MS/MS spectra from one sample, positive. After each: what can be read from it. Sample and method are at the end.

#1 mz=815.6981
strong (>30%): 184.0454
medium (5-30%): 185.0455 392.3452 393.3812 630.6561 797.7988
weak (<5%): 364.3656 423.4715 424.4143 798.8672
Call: Ion formula probably C47H96N2O6P+. RT = 4057 s

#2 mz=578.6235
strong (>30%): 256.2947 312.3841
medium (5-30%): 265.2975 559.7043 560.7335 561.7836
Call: Ion formula probably C39H80NO+. A better scan would help confirm this. RT = 4064 s

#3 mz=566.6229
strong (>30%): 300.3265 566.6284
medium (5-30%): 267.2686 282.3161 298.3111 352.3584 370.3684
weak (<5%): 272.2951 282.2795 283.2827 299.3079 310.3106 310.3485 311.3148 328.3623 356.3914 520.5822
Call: Ranked ion formulas (unconfirmed): C38H80NO+ (score 0.77, explains 72%). If right, neutral C38H79NO, [M+H]+. If C38H80NO+: peaks explained: 520.5822 C36H74N+, 300.3265 C19H42NO+, 298.3111 C19H40NO+, 282.3161 C19H40N+, 267.2686 C18H35O+. RT = 4071 s

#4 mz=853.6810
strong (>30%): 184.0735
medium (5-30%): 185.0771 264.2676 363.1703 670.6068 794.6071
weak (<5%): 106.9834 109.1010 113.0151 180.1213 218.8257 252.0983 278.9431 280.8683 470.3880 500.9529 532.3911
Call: Ion formula probably C49H94N2O7P+. RT = 4074 s.
Assigned peaks: 794.6071: C46H85NO7P+ loss of C3H9N | 264.2676: C18H34N+ | 184.0735: C5H15NO4P+

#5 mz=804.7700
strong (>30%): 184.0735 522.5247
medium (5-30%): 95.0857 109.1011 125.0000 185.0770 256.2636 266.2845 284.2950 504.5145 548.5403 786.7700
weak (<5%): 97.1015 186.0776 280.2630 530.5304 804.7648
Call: Low-mass fragments fit 109.1011 C8H13+, 95.0857 C7H11+. RT = 4088 s

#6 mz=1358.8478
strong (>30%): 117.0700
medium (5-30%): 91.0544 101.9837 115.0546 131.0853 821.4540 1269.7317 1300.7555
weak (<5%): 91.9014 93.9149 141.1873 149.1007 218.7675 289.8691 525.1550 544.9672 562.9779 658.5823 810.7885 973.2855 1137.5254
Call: Low-mass fragments fit 131.0853 C10H11+, 117.0700 C9H9+, 115.0546 C9H7+, 91.0544 C7H7+. Possible markers: 91.0544 (benzyl or tropylium). RT = 4091 s

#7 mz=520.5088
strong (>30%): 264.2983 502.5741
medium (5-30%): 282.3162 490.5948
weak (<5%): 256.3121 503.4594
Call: Composition C34H66NO2+; not identified further. A better scan would help confirm this. Some main peaks are unassigned, so the spectrum may be mixed. RT = 4105 s

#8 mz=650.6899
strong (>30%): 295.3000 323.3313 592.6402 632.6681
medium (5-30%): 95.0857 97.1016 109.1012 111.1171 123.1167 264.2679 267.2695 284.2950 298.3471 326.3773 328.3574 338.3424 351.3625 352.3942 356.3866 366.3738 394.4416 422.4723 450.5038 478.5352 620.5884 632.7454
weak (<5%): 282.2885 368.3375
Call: Low-mass fragments fit 123.1167 C9H15+, 111.1171 C8H15+, 109.1012 C8H13+, 97.1016 C7H13+, 95.0857 C7H11+. RT = 4111 s

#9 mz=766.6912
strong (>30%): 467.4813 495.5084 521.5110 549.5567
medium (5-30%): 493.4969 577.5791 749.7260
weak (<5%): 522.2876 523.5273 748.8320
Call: Composition C47H92NO6+; not identified further. A better scan would help confirm this. RT = 4115 s

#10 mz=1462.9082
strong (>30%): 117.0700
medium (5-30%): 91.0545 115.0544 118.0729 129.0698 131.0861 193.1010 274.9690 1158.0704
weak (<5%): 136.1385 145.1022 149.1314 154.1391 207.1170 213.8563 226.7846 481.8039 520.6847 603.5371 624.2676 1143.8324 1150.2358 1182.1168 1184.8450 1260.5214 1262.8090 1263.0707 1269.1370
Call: Low-mass fragments fit 131.0861 C10H11+, 129.0698 C10H9+, 117.0700 C9H9+, 115.0544 C9H7+, 91.0545 C7H7+. Possible markers: 91.0545 (benzyl or tropylium). RT = 4124 s

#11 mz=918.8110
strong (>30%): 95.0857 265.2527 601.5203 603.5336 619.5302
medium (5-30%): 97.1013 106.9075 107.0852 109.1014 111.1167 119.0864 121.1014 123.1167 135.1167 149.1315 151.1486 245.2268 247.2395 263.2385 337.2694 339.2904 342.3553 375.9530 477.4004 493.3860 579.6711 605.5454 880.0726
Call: Ion formula probably C57H108NO7+. RT = 4130 s.
Assigned peaks: 619.5302: C39H71O5+ | 603.5336: C39H71O4+ | 601.5203: C39H69O4+ | 493.3860: C37H49+ | 339.2904: C21H39O3+ | 265.2527: C18H33O+ | 263.2385: C18H31O+ | 245.2268: C18H29+ | 151.1486: C11H19+ | 135.1167: C10H15+ | 123.1167: C9H15+ | 121.1014: C9H13+ | 119.0864: C9H11+ | 111.1167: C8H15+ | 109.1014: C8H13+ | 107.0852: C8H11+ | 97.1013: C7H13+ | 95.0857: C7H11+

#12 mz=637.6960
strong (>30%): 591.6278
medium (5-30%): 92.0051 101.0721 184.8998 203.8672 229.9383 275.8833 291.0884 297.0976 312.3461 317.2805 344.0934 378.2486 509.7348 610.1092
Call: Reads as inorganic or metal-containing ion. A better scan would help confirm this. Confidence 0.77. RT = 4133 s

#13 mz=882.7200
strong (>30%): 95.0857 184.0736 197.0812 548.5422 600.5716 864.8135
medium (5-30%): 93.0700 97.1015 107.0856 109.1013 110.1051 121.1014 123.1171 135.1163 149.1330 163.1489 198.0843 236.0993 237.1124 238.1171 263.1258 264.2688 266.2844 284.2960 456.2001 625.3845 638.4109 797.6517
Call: Low-mass fragments fit 163.1489 C12H19+, 149.1330 C11H17+, 135.1163 C10H15+, 123.1171 C9H15+, 121.1014 C9H13+, 109.1013 C8H13+, 107.0856 C8H11+, 97.1015 C7H13+, 95.0857 C7H11+, 93.0700 C7H9+. RT = 4135 s

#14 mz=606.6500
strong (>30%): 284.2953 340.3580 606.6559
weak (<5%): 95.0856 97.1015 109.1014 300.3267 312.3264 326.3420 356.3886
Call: Ion formula probably C41H84NO+. Confidence 0.67. RT = 4137 s.
Candidates for C41H83NO [M+H]+, with the chance of each: CCCCCCCCCCCCCCCCCCCCCC(=O)NCCCCCCCCCCCCCCCCCCC (in silico), p=7% | CCCCCCCCCCCCCCCCCCCCCCCNC(=O)CCCCCCCCCCCCCCCCC (in silico), p=5% | none of these, p=88%
Assigned peaks: 606.6559: C41H84NO+ precursor | 340.3580: C22H46NO+ | 312.3264: C20H42NO+ | 284.2953: C18H38NO+

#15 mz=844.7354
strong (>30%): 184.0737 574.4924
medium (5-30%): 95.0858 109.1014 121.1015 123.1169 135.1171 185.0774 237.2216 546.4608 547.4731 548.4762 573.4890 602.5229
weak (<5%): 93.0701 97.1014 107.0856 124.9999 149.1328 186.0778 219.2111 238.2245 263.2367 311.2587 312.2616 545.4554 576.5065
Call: Low-mass fragments fit 135.1171 C10H15+, 123.1169 C9H15+, 121.1015 C9H13+, 109.1014 C8H13+, 95.0858 C7H11+. RT = 4141 s

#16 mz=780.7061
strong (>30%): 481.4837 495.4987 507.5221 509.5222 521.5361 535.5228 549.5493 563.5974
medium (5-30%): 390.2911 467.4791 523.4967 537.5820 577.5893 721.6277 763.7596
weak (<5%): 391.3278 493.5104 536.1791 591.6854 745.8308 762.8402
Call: Composition C48H94NO6+; not identified further. A better scan would help confirm this. RT = 4150 s

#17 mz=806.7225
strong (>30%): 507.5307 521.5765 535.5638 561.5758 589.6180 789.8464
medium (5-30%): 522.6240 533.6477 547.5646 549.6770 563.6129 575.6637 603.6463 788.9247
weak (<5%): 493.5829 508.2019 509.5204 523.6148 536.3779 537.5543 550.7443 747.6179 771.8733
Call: Composition C50H96NO6+; not identified further. A better scan would help confirm this. RT = 4150 s

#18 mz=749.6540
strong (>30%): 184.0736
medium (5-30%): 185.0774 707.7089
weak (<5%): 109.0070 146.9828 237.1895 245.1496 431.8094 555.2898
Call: Tentatively the lipid CerP 42:0;O2 (C42H86NO6P, [M+NH4]+). Confidence 0.57. RT = 4152 s.
Assigned peaks: 184.0736: C5H15NO4P+

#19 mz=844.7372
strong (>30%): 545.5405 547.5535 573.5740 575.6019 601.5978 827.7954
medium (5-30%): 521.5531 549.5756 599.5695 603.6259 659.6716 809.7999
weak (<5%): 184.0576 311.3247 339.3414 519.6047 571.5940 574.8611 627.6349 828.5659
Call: Composition C53H98NO6+; not identified further. A better scan would help confirm this. RT = 4154 s

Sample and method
Source: Homo sapiens
MS platform: LTQ Orbitrap Velos
Method: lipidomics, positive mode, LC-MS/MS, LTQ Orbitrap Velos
Material: primary human airway epithelial cells
Treatment: mock infection
Time: 0 h
Extract: MPLEx chloroform/methanol, lipid phase
Project: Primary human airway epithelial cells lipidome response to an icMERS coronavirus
